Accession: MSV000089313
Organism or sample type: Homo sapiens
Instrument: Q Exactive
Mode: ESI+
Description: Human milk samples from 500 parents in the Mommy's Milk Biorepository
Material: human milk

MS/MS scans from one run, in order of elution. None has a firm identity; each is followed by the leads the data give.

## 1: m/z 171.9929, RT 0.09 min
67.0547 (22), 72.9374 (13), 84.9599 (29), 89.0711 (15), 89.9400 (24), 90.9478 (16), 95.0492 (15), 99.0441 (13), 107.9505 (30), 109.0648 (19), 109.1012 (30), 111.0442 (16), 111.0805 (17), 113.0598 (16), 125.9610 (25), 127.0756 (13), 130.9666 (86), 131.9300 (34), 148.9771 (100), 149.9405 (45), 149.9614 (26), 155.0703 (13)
Likely inorganic or metal-containing ion.

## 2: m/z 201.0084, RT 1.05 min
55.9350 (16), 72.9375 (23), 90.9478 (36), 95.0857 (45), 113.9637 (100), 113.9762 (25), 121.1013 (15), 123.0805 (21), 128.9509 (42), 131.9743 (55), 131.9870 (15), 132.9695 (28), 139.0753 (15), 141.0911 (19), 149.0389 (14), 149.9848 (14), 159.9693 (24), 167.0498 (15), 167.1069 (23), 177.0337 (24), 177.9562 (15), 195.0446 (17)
No formula scored well. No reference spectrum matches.

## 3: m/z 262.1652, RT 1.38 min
69.0702 (4, C5H9+), 91.8913 (9), 93.0701 (5, C7H9+), 95.0494 (5, C6H7O+), 95.0856 (4, C7H11+), 97.0649 (7, C6H9O+), 98.0239 (4, C4H4NO2+), 101.0599 (18, C5H9O2+), 109.0649 (12, C7H9O+), 116.0706 (11, C5H10NO2+), 121.1012 (6, C9H13+), 123.0806 (11, C8H11O+), 124.0760 (8, C7H10NO+), 142.0865 (10, C7H12NO2+), 167.0702 (6, C9H11O3+), 169.0860 (38, C9H13O3+), 170.0897 (5), 184.0971 (12, C9H14NO3+), 202.1075 (100, C9H16NO4+), 203.1104 (14), 227.1275 (8, C12H19O4+), 245.1174 (7)
Ion formula probably C12H24NO5+.

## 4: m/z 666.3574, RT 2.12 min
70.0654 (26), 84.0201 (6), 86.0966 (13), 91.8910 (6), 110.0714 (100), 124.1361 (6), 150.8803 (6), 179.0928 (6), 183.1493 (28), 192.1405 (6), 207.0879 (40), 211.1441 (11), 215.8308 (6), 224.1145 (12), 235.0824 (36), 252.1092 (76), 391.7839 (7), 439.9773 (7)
Fragments with one fitting formula: 110.0714 C5H8N3+, 86.0966 C5H12N+, 70.0654 C4H8N+. Commonly read as 110.0714 (histidine immonium), 70.0654 (proline immonium), though other structures fit. No formula scored well. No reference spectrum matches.

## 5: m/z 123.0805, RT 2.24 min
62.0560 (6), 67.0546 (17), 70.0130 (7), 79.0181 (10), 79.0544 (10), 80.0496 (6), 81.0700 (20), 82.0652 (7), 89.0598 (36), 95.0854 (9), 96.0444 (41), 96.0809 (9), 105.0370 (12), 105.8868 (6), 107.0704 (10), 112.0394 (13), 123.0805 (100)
The ion is C8H11O+. This scan alone may not settle the call.

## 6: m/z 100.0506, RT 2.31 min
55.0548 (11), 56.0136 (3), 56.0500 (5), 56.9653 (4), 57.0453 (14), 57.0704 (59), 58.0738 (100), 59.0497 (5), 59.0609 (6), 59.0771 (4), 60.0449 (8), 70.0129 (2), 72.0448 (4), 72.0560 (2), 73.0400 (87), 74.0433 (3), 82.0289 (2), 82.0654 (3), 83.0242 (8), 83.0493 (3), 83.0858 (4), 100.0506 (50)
C3H6N3O+; most likely C3H5N3O as [M+H]+. No structure assigned.

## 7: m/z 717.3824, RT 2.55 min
56.9539 (5), 66.9138 (5), 70.0655 (100, C4H8N+), 72.0812 (12, C4H10N+), 85.0627 (5), 86.0966 (9, C5H12N+), 110.9035 (6), 156.0537 (5), 183.1495 (45, C10H19N2O+), 201.1236 (15, C9H17N2O3+), 211.1444 (10, C11H19N2O2+), 213.8938 (6), 219.9425 (6), 229.1187 (17, C10H17N2O4+), 279.1344 (66, C14H19N2O4+), 326.1710 (9, C15H24N3O5+), 351.9893 (7), 535.0085 (7)
Tentatively CCC(C)C(NC(=O)C1CCCN1C(=O)C(CCC(=O)O)NC(=O)C(N)C(C)C)C(=O)N1CCCC1C(=O)NC(Cc1ccc(O)cc1)C(=O)O or a related isomer (C35H52N6O10, [M+H]+).
Possible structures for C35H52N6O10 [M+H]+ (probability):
  CCC(C)C(NC(=O)C1CCCN1C(=O)C(CCC(=O)O)NC(=O)C(N)C(C)C)C(=O)N1CCCC1C(=O)NC(Cc1ccc(O)cc1)C(=O)O, p=0.41
  CC(C)CC(NC(=O)C1CCCN1C(=O)C(CCC(=O)O)NC(=O)C(N)C(C)C)C(=O)N1CCCC1C(=O)NC(Cc1ccc(O)cc1)C(=O)O, p=0.04
  other, p=0.55

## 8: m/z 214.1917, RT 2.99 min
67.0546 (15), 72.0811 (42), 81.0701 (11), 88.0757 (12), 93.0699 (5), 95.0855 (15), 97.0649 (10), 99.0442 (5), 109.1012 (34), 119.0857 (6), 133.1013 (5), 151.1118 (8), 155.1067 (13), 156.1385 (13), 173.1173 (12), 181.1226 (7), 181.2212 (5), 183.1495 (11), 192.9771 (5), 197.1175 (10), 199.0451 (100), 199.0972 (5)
Losses from the precursor: CH5N to 183.1495. Fragments with one fitting formula: 156.1385 C9H18NO+, 109.1012 C8H13+, 97.0649 C6H9O+, 95.0855 C7H11+, 88.0757 C4H10NO+, 81.0701 C6H9+, 72.0811 C4H10N+, 67.0546 C5H7+. No formula scored well. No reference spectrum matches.

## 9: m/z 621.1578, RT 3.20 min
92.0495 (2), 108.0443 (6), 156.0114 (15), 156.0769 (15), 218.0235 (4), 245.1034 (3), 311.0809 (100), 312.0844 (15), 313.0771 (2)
The ion at 311.0809 would be the monomer if this is a proton-bound dimer. Fragments with one fitting formula: 156.0769 C6H10N3O2+, 108.0443 C6H6NO+. No formula scored well. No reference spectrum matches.

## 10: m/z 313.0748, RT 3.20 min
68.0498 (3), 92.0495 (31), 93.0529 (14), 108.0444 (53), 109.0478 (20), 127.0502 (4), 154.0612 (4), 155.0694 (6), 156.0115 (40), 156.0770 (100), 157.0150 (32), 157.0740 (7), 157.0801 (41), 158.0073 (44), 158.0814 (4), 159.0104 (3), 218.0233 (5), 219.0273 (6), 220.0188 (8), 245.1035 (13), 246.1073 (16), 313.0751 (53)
Fragments with one fitting formula: 156.0770 C6H10N3O2+, 108.0444 C6H6NO+, 92.0495 C6H6N+. Candidate ion formulas, none certain: C9H14N4NaO7+ (63% of fragment height). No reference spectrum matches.

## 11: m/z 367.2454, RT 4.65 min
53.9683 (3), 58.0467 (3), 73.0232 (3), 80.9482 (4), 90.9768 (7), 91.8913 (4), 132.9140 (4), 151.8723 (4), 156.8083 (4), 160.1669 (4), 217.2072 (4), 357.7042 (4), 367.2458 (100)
Ion formula probably C19H36NaO5+. Another ion of the same compound would help confirm this.

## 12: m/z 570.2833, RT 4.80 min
55.0547 (11, C4H7+), 57.0340 (10, C3H5O+), 67.0546 (49, C5H7+), 79.0545 (43, C6H7+), 81.0701 (28, C6H9+), 88.0395 (14, C3H6NO2+), 89.0596 (10, C4H9O2+), 91.0543 (46, C7H7+), 93.0700 (42, C7H9+), 95.0856 (24, C7H11+), 105.0699 (27, C8H9+), 107.0856 (17, C8H11+), 109.1012 (12, C8H13+), 117.0699 (11, C9H9+), 119.0856 (18, C9H11+), 121.1012 (9, C9H13+), 131.0856 (16, C10H11+), 133.1014 (14, C10H13+), 145.1014 (16, C11H13+), 159.1167 (9, C12H15+), 385.2742 (100, C25H37O3+), 386.2767 (28)
Likely the lipid LPS 22:6 (C28H44NO9P, [M+H]+).

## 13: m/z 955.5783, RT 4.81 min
67.0546 (10, C5H7+), 69.0703 (4), 70.0654 (3), 81.0701 (12, C6H9+), 93.0700 (4), 95.0856 (8, C7H11+), 97.1011 (4), 104.1071 (3), 109.1012 (7, C8H13+), 121.1011 (6, C9H13+), 123.1168 (4, C9H15+), 146.9816 (3), 301.3094 (3), 308.2772 (3), 337.2739 (100, C21H37O3+), 337.6991 (3), 338.2774 (25), 526.8909 (3), 624.4936 (3), 631.3444 (3), 662.6003 (3), 726.4998 (4)
Ion formula probably C46H89N2O14P2+.

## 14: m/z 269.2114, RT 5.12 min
71.0859 (77, C5H11+), 80.9481 (15), 85.1014 (12, C6H13+), 91.8923 (11), 93.0700 (15, C7H9+), 95.0856 (14, C7H11+), 97.0649 (12, C6H9O+), 98.9843 (100), 99.0805 (53, C6H11O+), 100.9885 (15), 103.0391 (17, C4H7O3+), 107.0857 (17, C8H11+), 109.1012 (11, C8H13+), 113.0960 (12, C7H13O+), 117.0909 (12, C6H13O2+), 119.0855 (12, C9H11+), 133.1012 (12, C10H13+), 135.1167 (48, C10H15+), 137.0962 (11, C9H13O+), 153.1276 (17, C10H17O+), 233.1899 (11, C16H25O+), 251.2015 (28, C16H27O2+)
The ion is C16H29O3+.

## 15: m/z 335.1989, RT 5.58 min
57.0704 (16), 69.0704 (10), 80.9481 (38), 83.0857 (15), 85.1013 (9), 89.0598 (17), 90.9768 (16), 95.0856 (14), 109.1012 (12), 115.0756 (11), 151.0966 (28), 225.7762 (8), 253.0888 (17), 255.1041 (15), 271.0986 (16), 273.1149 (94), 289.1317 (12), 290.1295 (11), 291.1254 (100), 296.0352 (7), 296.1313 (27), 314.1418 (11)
Ion formula probably C18H32KO3+. Another ion of the same compound would help confirm this. Much of the strong signal is not assigned to this ion.
